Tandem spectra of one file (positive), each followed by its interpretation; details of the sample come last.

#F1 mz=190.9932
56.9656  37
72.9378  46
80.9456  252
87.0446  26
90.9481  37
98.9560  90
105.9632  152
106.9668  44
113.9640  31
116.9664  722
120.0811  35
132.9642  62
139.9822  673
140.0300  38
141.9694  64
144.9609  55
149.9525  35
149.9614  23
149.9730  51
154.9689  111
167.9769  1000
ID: Likely inorganic or metal-containing ion. Confidence 0.80. Retention 62 s.

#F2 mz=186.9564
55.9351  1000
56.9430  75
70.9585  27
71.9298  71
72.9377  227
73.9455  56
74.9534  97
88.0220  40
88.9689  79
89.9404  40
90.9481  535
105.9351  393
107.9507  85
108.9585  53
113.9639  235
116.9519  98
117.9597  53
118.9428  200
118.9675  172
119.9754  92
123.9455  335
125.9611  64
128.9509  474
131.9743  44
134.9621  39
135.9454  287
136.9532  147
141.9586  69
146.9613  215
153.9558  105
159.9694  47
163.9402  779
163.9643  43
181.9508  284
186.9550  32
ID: Likely inorganic or metal-containing ion. Confidence 0.80. Retention 61 s.

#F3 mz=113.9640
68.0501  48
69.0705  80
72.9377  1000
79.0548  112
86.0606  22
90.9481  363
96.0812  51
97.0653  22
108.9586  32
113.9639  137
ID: Reads as iron adduct ion (FeC2H4NO+). Confidence 0.97. Retention 51 s.

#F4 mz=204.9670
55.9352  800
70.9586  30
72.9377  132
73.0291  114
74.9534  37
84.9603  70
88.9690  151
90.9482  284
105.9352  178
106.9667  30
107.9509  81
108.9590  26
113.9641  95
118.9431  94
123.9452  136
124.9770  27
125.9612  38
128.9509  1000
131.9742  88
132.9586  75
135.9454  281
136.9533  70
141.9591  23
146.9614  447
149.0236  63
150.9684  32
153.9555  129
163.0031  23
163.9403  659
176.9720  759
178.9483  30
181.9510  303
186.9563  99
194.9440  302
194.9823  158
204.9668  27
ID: Likely inorganic or metal-containing ion. Confidence 0.80. Retention 50 s.

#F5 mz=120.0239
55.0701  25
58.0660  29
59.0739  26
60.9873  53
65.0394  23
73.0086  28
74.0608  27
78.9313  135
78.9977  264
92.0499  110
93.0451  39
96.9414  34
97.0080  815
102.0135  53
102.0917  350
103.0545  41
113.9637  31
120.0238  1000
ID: Not annotated. Retention 56 s.

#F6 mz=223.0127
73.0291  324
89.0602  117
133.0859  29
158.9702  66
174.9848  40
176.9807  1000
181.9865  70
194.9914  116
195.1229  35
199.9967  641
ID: Small ions: 73.0291 C3H5O2+. Retention 52 s.

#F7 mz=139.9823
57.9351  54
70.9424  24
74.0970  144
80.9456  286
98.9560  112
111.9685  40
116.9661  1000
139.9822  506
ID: Likely inorganic or metal-containing ion. Confidence 0.80. Retention 54 s.

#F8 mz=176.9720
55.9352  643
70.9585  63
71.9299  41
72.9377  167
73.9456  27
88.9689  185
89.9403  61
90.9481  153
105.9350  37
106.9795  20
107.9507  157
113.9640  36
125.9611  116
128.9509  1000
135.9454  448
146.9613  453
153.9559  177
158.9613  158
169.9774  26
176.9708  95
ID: Likely inorganic or metal-containing ion. Confidence 0.80. Retention 52 s.

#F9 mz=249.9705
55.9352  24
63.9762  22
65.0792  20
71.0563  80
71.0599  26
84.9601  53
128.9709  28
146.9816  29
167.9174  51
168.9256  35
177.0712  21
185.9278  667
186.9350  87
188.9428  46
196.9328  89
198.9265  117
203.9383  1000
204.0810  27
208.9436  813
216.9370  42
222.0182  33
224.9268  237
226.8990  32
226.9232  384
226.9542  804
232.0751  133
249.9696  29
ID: Likely inorganic or metal-containing ion. Confidence 0.80. Retention 58 s.

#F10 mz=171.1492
55.0550  217 "C4H7+"
55.9351  32
67.0549  32
69.0704  76 "C5H9+"
70.9423  18
72.0450  909 "C3H6NO+ (loss of C6H13N)"
72.9377  38
78.9976  99
79.0549  33
81.0704  19
83.0860  260 "C6H11+ (loss of C3H8N2O)"
86.0969  19
88.9530  517
89.0714  792 "C3H9N2O+ (loss of C6H10)"
93.0703  37 "C7H9+ (loss of C2H10N2O)"
97.0080  432
97.0651  32
106.9634  93
107.0858  41 "C8H11+ (loss of CH8N2O)"
107.9507  40
116.9664  56
120.0239  171
125.0961  29
128.9508  98
129.9528  128
130.0081  279
130.9667  94
142.9819  51
146.9614  48
147.9640  57
148.0185  238
148.9769  80
171.1492  1000 "C9H19N2O+ precursor"
ID: Tentatively 3-Cyclohexyl-1,1-dimethylurea, CN(C)C(=O)NC1CCCCC1 (C9H18N2O, [M+H]+). Confidence 0.55. Retention 60 s.
Chance of each structure for C9H18N2O [M+H]+: 3-Cyclohexyl-1,1-dimethylurea, CN(C)C(=O)NC1CCCCC1 0.55; none of these 0.45

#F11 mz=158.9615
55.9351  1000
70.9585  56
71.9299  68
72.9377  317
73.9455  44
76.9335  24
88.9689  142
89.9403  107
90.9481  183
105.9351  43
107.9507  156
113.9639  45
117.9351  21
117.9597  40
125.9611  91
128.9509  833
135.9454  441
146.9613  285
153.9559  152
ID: Likely inorganic or metal-containing ion. Confidence 0.80. Retention 57 s.

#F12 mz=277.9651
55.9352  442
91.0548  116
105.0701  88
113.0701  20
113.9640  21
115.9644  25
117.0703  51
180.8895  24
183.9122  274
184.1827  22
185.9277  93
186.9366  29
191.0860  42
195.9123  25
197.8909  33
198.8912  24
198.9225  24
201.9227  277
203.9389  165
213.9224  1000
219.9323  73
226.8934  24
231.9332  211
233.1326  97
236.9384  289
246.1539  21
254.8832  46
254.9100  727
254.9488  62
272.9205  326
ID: Likely inorganic or metal-containing ion. Confidence 0.80. Retention 58 s.

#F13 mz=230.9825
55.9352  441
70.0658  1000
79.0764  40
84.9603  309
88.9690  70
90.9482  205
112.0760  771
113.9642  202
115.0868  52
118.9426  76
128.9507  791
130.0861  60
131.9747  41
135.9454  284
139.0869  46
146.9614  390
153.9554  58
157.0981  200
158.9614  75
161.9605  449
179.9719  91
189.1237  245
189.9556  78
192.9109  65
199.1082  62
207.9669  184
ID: Likely inorganic or metal-containing ion. Confidence 0.80. Retention 61 s.

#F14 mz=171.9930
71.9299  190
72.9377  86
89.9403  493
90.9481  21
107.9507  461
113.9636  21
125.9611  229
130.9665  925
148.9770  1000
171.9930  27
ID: Likely inorganic or metal-containing ion. Confidence 0.80. Retention 59 s.

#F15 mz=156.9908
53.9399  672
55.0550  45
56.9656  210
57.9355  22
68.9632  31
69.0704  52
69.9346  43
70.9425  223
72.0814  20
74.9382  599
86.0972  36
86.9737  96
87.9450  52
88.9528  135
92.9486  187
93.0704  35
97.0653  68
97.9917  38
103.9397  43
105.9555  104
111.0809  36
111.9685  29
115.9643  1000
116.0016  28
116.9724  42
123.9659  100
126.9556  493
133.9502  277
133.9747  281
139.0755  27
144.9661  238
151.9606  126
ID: Likely inorganic or metal-containing ion. Confidence 0.80. Retention 53 s.

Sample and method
Instrument: Q Exactive
Method: polar C18, positive mode, Q Exactive
Run type: blank
Title: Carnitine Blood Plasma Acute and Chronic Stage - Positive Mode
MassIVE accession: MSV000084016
